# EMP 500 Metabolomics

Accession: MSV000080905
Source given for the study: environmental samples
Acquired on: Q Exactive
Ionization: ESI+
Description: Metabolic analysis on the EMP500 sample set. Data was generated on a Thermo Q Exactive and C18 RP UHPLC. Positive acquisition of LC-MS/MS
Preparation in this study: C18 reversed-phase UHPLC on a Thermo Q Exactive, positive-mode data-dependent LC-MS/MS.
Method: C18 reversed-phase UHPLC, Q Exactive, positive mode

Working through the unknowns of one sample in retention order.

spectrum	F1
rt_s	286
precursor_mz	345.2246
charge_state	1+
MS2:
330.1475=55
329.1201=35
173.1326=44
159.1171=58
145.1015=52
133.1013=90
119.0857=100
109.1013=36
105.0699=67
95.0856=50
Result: Tentative formulas, best first: C22H33OS+, score 0.79. Under C22H33OS+: fragments: 173.1326 C13H17+, 159.1171 C12H15+, 145.1015 C11H13+, 133.1013 C10H13+, 119.0857 C9H11+, 109.1013 C8H13+, 105.0699 C8H9+, 95.0856 C7H11+.

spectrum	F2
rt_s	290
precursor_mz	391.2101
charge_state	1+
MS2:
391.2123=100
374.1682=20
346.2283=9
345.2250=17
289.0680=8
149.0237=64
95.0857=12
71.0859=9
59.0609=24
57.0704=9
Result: By mass alone: 95.0857 C7H11+, 71.0859 C5H11+, 59.0609 C2H7N2+, 57.0704 C4H9+.

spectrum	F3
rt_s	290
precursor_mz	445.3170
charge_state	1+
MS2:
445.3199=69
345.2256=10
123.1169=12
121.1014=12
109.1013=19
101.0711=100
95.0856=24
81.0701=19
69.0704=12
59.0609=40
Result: Tentative formulas, best first: C25H41N4O3+, score 0.85. The first would be C25H40N4O3 as [M+H]+. Under C25H41N4O3+: peaks explained: 123.1169 C9H15+, 121.1014 C9H13+, 109.1013 C8H13+, 101.0711 C4H9N2O+, 95.0856 C7H11+, 81.0701 C6H9+, 69.0704 C5H9+, 59.0609 C2H7N2+.

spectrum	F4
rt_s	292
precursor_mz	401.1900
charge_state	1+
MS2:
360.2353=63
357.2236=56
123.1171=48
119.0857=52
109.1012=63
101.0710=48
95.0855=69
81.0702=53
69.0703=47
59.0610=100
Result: By mass alone: 123.1171 C9H15+, 119.0857 C9H11+, 109.1012 C8H13+, 101.0710 C4H9N2O+, 95.0855 C7H11+, 81.0702 C6H9+, 69.0703 C5H9+, 59.0610 C2H7N2+.

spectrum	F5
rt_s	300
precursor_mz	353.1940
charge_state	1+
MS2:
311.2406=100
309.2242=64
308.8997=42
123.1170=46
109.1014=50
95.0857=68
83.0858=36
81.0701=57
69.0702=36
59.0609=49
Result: Tentative composition C17H30NaO6+. Another ion of the same compound would help confirm this.
Peaks: 123.1170: C9H15+ | 109.1014: C8H13+ | 95.0857: C7H11+ | 83.0858: C6H11+ | 81.0701: C6H9+ | 69.0702: C5H9+

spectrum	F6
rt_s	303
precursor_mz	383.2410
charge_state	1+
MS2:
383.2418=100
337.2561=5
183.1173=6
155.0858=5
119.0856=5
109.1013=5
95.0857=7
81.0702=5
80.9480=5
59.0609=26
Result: Tentative composition C19H36NaO6+. Another ion of the same compound would help confirm this.
Peaks: 383.2418: C19H36NaO6+ (precursor) | 183.1173: C14H15+ | 155.0858: C12H11+ | 119.0856: C9H11+ | 109.1013: C8H13+ | 95.0857: C7H11+ | 81.0702: C6H9+

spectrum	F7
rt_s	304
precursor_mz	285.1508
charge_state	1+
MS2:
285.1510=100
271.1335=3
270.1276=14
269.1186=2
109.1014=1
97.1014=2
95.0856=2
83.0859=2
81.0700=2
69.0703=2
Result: By mass alone: 109.1014 C8H13+, 97.1014 C7H13+, 95.0856 C7H11+, 83.0859 C6H11+, 81.0700 C6H9+, 69.0703 C5H9+.

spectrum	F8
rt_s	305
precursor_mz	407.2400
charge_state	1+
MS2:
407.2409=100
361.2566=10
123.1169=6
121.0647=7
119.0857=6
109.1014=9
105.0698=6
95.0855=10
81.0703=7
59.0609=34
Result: Tentative composition C21H36NaO6+. Another ion of the same compound would help confirm this.
Peaks: 407.2409: C21H36NaO6+ (precursor) | 123.1169: C9H15+ | 121.0647: C8H9O+ | 119.0857: C9H11+ | 109.1014: C8H13+ | 105.0698: C8H9+ | 95.0855: C7H11+ | 81.0703: C6H9+

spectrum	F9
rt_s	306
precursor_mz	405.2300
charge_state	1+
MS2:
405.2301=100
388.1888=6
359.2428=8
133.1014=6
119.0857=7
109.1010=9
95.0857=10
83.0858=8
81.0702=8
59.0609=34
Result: By mass alone: 133.1014 C10H13+, 119.0857 C9H11+, 109.1010 C8H13+, 95.0857 C7H11+, 83.0858 C6H11+, 81.0702 C6H9+, 59.0609 C2H7N2+.

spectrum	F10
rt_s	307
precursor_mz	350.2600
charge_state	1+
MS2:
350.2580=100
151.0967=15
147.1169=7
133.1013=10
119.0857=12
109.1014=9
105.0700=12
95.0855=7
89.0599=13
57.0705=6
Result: By mass alone: 147.1169 C11H15+, 133.1013 C10H13+, 119.0857 C9H11+, 109.1014 C8H13+, 105.0700 C8H9+, 95.0855 C7H11+, 89.0599 C4H9O2+, 57.0705 C4H9+.

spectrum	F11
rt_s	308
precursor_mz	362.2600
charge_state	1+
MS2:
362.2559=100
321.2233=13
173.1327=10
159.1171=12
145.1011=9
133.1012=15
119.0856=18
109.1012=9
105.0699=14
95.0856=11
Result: By mass alone: 173.1327 C13H17+, 159.1171 C12H15+, 145.1011 C11H13+, 133.1012 C10H13+, 119.0856 C9H11+, 109.1012 C8H13+, 105.0699 C8H9+, 95.0856 C7H11+. Tentative formulas, best first: C23H37ClN+, score 0.15.

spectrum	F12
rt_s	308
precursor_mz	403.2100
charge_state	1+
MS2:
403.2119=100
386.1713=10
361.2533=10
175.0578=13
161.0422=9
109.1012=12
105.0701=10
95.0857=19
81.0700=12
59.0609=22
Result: Tentative composition C21H32NaO6+. Another ion of the same compound would help confirm this.
Peaks: 403.2119: C21H32NaO6+ (precursor) | 175.0578: C5H12NaO5+ | 161.0422: C4H10NaO5+ | 109.1012: C8H13+ | 105.0701: C8H9+ | 95.0857: C7H11+ | 81.0700: C6H9+

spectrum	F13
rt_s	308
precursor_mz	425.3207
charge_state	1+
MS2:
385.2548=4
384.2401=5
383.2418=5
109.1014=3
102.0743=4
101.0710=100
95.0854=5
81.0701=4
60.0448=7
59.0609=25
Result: By mass alone: 101.0710 C4H9N2O+, 60.0448 C2H6NO+, 59.0609 C2H7N2+.

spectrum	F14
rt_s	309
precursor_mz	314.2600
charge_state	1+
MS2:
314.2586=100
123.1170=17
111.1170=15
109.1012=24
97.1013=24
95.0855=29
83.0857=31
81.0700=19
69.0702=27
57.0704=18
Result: By mass alone: 123.1170 C9H15+, 111.1170 C8H15+, 109.1012 C8H13+, 97.1013 C7H13+, 95.0855 C7H11+, 83.0857 C6H11+, 81.0700 C6H9+, 69.0702 C5H9+, 57.0704 C4H9+. Tentative formulas, best first: C20H32N3+, score 0.12.

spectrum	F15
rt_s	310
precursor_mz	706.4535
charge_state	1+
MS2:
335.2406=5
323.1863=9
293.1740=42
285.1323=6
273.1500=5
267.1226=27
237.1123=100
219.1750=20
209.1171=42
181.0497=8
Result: Tentative composition C39H64NO10+.
Peaks: 323.1863: C18H27O5+ | 293.1740: C17H25O4+ | 267.1226: C14H19O5+ | 237.1123: C13H17O4+ | 219.1750: C15H23O+ | 209.1171: C12H17O3+ | 181.0497: C9H9O4+

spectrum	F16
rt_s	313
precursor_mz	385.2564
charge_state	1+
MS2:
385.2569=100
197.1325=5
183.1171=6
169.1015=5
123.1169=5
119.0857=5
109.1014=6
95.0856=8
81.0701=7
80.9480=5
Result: By mass alone: 169.1015 C13H13+, 123.1169 C9H15+, 119.0857 C9H11+, 109.1014 C8H13+, 95.0856 C7H11+, 81.0701 C6H9+. Tentative formulas, best first: C25H37OS+, score 0.27.

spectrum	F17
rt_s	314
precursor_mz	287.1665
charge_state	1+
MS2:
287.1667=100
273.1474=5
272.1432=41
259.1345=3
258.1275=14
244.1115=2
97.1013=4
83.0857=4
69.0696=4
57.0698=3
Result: By mass alone: 97.1013 C7H13+, 83.0857 C6H11+, 69.0696 C5H9+, 57.0698 C4H9+.

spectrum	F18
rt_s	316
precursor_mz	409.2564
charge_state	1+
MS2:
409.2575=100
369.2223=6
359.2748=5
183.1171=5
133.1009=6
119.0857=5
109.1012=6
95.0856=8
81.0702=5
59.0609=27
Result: By mass alone: 133.1009 C10H13+, 119.0857 C9H11+, 109.1012 C8H13+, 95.0856 C7H11+, 81.0702 C6H9+, 59.0609 C2H7N2+.

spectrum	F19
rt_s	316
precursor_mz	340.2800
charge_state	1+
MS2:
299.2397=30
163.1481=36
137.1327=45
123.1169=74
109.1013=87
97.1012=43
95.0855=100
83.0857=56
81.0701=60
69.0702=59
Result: By mass alone: 163.1481 C12H19+, 137.1327 C10H17+, 123.1169 C9H15+, 109.1013 C8H13+, 97.1012 C7H13+, 95.0855 C7H11+, 83.0857 C6H11+, 81.0701 C6H9+, 69.0702 C5H9+.

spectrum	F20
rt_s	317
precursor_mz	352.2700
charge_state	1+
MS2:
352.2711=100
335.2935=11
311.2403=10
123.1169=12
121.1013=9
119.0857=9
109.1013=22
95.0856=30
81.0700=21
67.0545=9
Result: Tentative formulas, best first: C17H38NO6+, score 0.58. Under C17H38NO6+: fragments: 123.1169 C9H15+, 121.1013 C9H13+, 119.0857 C9H11+, 109.1013 C8H13+, 95.0856 C7H11+, 81.0700 C6H9+, 67.0545 C5H7+.

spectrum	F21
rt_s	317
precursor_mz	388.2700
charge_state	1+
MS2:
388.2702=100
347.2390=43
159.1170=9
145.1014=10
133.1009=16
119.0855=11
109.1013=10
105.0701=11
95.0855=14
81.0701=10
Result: By mass alone: 159.1170 C12H15+, 145.1014 C11H13+, 133.1009 C10H13+, 119.0855 C9H11+, 109.1013 C8H13+, 105.0701 C8H9+, 95.0855 C7H11+, 81.0701 C6H9+.

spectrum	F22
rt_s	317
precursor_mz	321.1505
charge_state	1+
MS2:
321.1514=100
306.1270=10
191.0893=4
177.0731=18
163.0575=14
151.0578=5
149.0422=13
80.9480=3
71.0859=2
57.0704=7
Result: By mass alone: 71.0859 C5H11+, 57.0704 C4H9+.

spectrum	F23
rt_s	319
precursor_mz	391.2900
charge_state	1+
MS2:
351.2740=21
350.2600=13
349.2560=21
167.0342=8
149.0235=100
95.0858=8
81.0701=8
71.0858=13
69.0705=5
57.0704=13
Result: By mass alone: 95.0858 C7H11+, 81.0701 C6H9+, 71.0858 C5H11+, 69.0705 C5H9+, 57.0704 C4H9+.

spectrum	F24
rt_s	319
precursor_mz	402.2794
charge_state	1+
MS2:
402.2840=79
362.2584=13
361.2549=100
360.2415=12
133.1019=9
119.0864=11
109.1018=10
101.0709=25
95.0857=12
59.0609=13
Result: By mass alone: 133.1019 C10H13+, 109.1018 C8H13+, 101.0709 C4H9N2O+, 95.0857 C7H11+, 59.0609 C2H7N2+.

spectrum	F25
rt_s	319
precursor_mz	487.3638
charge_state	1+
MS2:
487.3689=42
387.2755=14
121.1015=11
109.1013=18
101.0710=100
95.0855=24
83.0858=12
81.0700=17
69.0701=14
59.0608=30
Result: Tentative formulas, best first: C28H47N4O3+, score 0.84. The first would be C28H46N4O3 as [M+H]+. Under C28H47N4O3+: assigned ions: 387.2755 C22H35N4O2+, 121.1015 C9H13+, 109.1013 C8H13+, 101.0710 C4H9N2O+, 95.0855 C7H11+, 83.0858 C6H11+, 81.0700 C6H9+, 69.0701 C5H9+, 59.0608 C2H7N2+.

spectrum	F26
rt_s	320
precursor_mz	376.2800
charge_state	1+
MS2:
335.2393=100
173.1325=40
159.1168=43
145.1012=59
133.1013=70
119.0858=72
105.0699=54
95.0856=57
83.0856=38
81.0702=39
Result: By mass alone: 173.1325 C13H17+, 159.1168 C12H15+, 145.1012 C11H13+, 133.1013 C10H13+, 119.0858 C9H11+, 105.0699 C8H9+, 95.0856 C7H11+, 83.0856 C6H11+, 81.0702 C6H9+.

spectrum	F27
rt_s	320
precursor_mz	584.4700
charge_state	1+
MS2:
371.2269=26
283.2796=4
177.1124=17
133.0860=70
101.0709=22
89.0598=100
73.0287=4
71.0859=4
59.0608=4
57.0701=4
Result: Tentatively CCCCCCCCCCCCCCOCCOCCOCCOCCOCCOCCOCCOCCO or a related isomer (C30H62O9, [M+NH4]+). Likely class: Organooxygen compounds.
Peaks: 371.2269: C16H35O9+ | 177.1124: C8H17O4+ | 133.0860: C6H13O3+ | 89.0598: C4H9O2+ | 73.0287: C3H5O2+ | 71.0859: C5H11+
Ranked candidates for C30H62O9 [M+NH4]+: CCCCCCCCCCCCCCOCCOCCOCCOCCOCCOCCOCCOCCO, p=0.58 | something else, p=0.42

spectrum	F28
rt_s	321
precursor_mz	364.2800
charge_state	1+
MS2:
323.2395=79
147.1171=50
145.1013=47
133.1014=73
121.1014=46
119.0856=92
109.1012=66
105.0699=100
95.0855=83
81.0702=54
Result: By mass alone: 147.1171 C11H15+, 145.1013 C11H13+, 133.1014 C10H13+, 121.1014 C9H13+, 119.0856 C9H11+, 109.1012 C8H13+, 105.0699 C8H9+, 95.0855 C7H11+, 81.0702 C6H9+. Tentative formulas, best first: C17H38N3O5+, score 0.17.

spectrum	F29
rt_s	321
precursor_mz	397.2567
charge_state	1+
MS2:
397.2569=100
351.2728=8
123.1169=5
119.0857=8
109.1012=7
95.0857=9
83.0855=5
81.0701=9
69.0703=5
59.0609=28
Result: Tentative composition C20H38NaO6+. Another ion of the same compound would help confirm this.
Peaks: 397.2569: C20H38NaO6+ (precursor) | 123.1169: C9H15+ | 119.0857: C9H11+ | 109.1012: C8H13+ | 95.0857: C7H11+ | 83.0855: C6H11+ | 81.0701: C6H9+ | 69.0703: C5H9+

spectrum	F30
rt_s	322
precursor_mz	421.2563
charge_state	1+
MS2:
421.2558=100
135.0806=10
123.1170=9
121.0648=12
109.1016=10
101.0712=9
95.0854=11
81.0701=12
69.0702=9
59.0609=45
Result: By mass alone: 135.0806 C9H11O+, 123.1170 C9H15+, 121.0648 C8H9O+, 109.1016 C8H13+, 101.0712 C4H9N2O+, 95.0854 C7H11+, 81.0701 C6H9+, 69.0702 C5H9+, 59.0609 C2H7N2+.
